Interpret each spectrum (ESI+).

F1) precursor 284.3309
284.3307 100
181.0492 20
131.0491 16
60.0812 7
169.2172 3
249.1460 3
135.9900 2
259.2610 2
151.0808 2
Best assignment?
The ion is C19H42N+. Observed at 138 s.

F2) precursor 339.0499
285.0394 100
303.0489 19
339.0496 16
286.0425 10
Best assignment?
Best ion formula, uncertain: C18H11O7+. Confidence 0.78. Observed at 618 s.
Peak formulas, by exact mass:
- 285.0394 C15H9O6+
- 339.0496 precursor

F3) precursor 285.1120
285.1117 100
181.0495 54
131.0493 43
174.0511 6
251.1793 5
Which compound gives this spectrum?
C17H17O4+; most likely C17H16O4 as [M+H]+. No structure assigned. Confidence 0.89. Observed at 34 s.
Candidates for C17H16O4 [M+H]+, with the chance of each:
- Alpinetin Methyl Ether, COc1cc(OC)c2c(c1)OC(c1ccccc1)CC2=O, p=30%
- Flavokawain b, COc1cc(O)c(C(=O)C=Cc2ccccc2)c(OC)c1, p=13%
- 2',4'-dihydroxy-3'-methyl-6'-methoxychalcone, COc1cc(O)c(C)c(O)c1C(=O)C=Cc1ccccc1, p=6%
- 6,7-dimethoxy-2-phenyl-2,3-dihydrochromen-4-one, COc1cc2c(cc1OC)C(=O)CC(c1ccccc1)O2, p=5%
- COc1cc2c(c(O)c1C)C(=O)CC(c1ccccc1)O2, p=5%
- not listed, p=41%
Peak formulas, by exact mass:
- 131.0493 C9H7O+
- 181.0495 C9H9O4+
- 285.1117 precursor

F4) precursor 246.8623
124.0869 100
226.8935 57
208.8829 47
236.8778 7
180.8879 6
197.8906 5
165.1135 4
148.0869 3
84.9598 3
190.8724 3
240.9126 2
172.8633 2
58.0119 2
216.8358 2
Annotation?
Reads as inorganic or metal-containing ion. Confidence 0.80. Observed at 854 s.

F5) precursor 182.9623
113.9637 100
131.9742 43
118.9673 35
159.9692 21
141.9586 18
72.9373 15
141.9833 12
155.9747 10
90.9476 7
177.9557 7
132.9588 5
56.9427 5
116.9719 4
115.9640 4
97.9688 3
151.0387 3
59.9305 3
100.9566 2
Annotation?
Reads as inorganic or metal-containing ion. Confidence 0.80. Observed at 371 s.

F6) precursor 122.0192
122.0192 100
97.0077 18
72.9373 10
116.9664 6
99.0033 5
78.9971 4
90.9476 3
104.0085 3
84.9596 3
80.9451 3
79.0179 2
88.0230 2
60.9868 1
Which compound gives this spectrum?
Neutral losses: H2O to 104.0085. Observed at 550 s.

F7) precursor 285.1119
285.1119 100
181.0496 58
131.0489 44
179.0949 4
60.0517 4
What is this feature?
[M+H]+ of C17H16O4; a weak lead is Flavokawain b, COc1cc(O)c(C(=O)C=Cc2ccccc2)c(OC)c1 or something close to it. Confidence 0.53. Observed at 64 s.
Candidates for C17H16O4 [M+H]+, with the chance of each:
- Alpinetin Methyl Ether, COc1cc(OC)c2c(c1)OC(c1ccccc1)CC2=O, p=30%
- Flavokawain b, COc1cc(O)c(C(=O)C=Cc2ccccc2)c(OC)c1, p=11%
- 2',4'-dihydroxy-3'-methyl-6'-methoxychalcone, COc1cc(O)c(C)c(O)c1C(=O)C=Cc1ccccc1, p=6%
- COc1cc2c(c(O)c1C)C(=O)CC(c1ccccc1)O2, p=6%
- not listed, p=47%
Peak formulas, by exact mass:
- 131.0489 C9H7O+
- 181.0496 C9H9O4+
- 285.1119 precursor

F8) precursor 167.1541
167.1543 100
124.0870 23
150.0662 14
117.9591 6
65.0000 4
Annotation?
Best ion formula, uncertain: C10H19N2+. Observed at 638 s.

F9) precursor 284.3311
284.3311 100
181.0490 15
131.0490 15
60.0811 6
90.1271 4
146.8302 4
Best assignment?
The ion is C19H42N+. Observed at 617 s.

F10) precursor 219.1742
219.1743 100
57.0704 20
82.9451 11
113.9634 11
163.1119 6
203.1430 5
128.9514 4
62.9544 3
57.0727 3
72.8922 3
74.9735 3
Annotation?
C15H23O+; most likely C15H22O as [M+H]+. No structure assigned. Observed at 156 s.

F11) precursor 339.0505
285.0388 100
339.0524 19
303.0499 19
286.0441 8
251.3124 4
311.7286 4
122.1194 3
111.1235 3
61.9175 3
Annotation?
Best ion formula, uncertain: C18H11O7+. Confidence 0.78. Observed at 138 s.
Peak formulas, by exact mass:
- 285.0388 C15H9O6+
- 339.0524 precursor

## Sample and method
Mass spectrometer: Q Exactive
Sample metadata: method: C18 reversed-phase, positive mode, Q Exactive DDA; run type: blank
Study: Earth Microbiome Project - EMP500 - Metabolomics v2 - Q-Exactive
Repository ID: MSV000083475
